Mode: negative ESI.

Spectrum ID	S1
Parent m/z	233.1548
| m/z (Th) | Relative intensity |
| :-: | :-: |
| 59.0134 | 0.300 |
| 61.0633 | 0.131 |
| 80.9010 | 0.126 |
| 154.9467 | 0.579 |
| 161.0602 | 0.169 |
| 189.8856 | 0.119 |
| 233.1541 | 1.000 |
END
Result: Composition C15H21O2-; not identified further. A better scan would help confirm this. Elutes at 9.1 min. Energy setting: 35.

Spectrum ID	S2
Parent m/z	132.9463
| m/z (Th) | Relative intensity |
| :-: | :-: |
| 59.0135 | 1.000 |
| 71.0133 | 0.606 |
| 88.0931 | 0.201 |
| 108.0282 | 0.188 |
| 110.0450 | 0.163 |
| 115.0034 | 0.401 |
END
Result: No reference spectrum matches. No confident formula. Elutes at 9.1 min. Energy setting: 35.

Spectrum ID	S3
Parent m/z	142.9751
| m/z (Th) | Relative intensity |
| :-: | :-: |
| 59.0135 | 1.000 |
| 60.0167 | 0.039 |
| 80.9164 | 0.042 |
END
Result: Ion formula probably C2H4ClO5-. Another ion of the same compound would help confirm this. The spectrum may be mixed. Elutes at 9.1 min. Energy setting: 35.

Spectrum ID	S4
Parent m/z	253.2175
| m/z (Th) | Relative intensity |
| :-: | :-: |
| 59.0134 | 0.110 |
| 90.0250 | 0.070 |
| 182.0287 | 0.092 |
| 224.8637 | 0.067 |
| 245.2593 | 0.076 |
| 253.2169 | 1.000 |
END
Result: Ion formula probably C16H29O2-. Elutes at 9.1 min. Energy setting: 35.

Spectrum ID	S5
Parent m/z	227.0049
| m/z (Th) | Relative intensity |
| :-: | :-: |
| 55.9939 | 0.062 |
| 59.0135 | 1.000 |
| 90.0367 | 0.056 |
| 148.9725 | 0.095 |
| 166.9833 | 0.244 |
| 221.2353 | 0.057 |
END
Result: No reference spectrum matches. Ranked ion formulas (unconfirmed): C6H11O5S2- 0.42. The spectrum may be mixed. Elutes at 9.1 min. Energy setting: 35.

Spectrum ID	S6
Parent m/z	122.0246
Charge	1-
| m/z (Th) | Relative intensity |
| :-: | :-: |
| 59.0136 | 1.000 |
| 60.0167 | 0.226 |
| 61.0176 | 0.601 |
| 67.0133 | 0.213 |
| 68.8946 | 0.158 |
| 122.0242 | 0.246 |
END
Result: Ion formula probably C6H4NO2-. A better scan would help confirm this. Elutes at 9.1 min. Energy setting: 35.

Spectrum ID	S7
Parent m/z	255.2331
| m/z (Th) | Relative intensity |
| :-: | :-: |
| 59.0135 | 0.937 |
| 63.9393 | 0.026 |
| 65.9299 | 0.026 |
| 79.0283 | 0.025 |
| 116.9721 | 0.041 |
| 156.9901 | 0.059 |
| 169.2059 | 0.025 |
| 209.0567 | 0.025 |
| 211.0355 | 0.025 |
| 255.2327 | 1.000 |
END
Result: C16H31O2-; most likely C16H32O2 as [M-H]-. No structure assigned. A better scan would help confirm this. Elutes at 9.1 min. Energy setting: 35.
Peak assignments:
  255.2327 C16H31O2- (precursor)
  59.0135 C2H3O2-
Chance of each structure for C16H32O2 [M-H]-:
  Tetradecyl acetate, CCCCCCCCCCCCCCOC(C)=O (22%)
  tetradecan-2-yl acetate, CCCCCCCCCCCCC(C)OC(C)=O (5%)
  tetradecan-6-yl acetate, CCCCCCCCC(CCCCC)OC(C)=O (3%)
  tetradecan-7-yl acetate, CCCCCCCC(CCCCCC)OC(C)=O (3%)
  other (67%)

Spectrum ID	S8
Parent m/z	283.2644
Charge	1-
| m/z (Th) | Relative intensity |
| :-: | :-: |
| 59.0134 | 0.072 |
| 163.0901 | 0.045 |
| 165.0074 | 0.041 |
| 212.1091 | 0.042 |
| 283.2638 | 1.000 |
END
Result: C18H35O2-; most likely C18H36O2 as [M-H]-. No structure assigned. Elutes at 9.1 min. Energy setting: 35.

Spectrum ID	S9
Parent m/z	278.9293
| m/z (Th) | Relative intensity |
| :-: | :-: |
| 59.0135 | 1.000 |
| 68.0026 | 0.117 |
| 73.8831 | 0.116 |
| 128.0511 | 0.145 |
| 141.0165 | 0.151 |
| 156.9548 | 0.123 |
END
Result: Reads as salt cluster ion (C4H6O8ClNaK-). A better scan would help confirm this. Elutes at 9.1 min. Energy setting: 35.

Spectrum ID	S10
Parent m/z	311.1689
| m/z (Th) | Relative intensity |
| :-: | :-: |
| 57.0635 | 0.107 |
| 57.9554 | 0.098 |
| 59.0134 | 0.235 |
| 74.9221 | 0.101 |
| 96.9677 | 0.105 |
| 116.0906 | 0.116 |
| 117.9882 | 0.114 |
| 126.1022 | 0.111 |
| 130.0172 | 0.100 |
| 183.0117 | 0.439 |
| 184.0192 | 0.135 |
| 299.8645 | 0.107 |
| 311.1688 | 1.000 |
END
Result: Ion formula probably C17H27O3S-. A better scan would help confirm this. Elutes at 9.1 min. Energy setting: 35.
Peak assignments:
  311.1688 C17H27O3S- (precursor)
  184.0192 C8H8O3S-•
  183.0117 C8H7O3S-
  59.0134 C2H3O2-

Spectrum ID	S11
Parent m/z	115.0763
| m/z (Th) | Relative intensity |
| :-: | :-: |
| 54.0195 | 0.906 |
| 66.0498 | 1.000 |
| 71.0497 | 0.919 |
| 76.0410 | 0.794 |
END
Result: Ion formula probably C6H11O2-. A better scan would help confirm this. Much of the strong signal is not assigned to this ion. The spectrum may be mixed. Elutes at 9.1 min. Energy setting: 35.

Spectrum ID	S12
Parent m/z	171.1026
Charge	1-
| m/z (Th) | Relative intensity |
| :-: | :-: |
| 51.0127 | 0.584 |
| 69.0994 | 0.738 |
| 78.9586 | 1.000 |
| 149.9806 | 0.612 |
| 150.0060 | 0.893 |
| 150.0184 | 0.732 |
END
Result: Ion formula probably C9H15O3-. A better scan would help confirm this. Much of the strong signal is not assigned to this ion. The spectrum may be mixed. Elutes at 9.1 min. Energy setting: 35.

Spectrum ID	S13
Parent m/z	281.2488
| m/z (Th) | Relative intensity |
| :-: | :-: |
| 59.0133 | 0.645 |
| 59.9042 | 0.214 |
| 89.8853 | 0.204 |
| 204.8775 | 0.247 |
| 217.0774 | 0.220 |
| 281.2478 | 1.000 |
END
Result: Ion formula probably C18H33O2-. Elutes at 9.2 min. Energy setting: 35.

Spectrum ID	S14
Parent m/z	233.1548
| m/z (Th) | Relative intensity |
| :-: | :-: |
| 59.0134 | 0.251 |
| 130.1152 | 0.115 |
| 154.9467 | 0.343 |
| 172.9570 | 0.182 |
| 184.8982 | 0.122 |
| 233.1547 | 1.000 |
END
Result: Ion formula probably C15H21O2-. A better scan would help confirm this. Elutes at 9.2 min. Energy setting: 35.

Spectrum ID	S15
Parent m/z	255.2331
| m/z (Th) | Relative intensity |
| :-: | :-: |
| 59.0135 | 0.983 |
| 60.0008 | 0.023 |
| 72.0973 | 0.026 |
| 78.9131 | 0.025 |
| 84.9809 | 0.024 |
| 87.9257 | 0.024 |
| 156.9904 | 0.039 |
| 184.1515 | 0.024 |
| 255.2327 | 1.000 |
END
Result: C16H31O2-; most likely C16H32O2 as [M-H]-. No structure assigned. Elutes at 9.2 min. Energy setting: 35.
Peak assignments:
  255.2327 C16H31O2- (precursor)
  59.0135 C2H3O2-
Chance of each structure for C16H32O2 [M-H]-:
  Tetradecyl acetate, CCCCCCCCCCCCCCOC(C)=O (13%)
  tetradecan-2-yl acetate, CCCCCCCCCCCCC(C)OC(C)=O (3%)
  tetradecan-6-yl acetate, CCCCCCCCC(CCCCC)OC(C)=O (3%)
  other (81%)

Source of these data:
Species: Vibrio cholerae
Mass spectrometer: Thermo Fusion Orbitrap
Study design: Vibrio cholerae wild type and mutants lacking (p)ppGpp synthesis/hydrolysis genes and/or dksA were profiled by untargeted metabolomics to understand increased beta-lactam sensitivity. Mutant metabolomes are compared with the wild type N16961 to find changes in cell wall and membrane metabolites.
Method: hilic neg
Material: bacterial cells
Strain: N16961 background
Run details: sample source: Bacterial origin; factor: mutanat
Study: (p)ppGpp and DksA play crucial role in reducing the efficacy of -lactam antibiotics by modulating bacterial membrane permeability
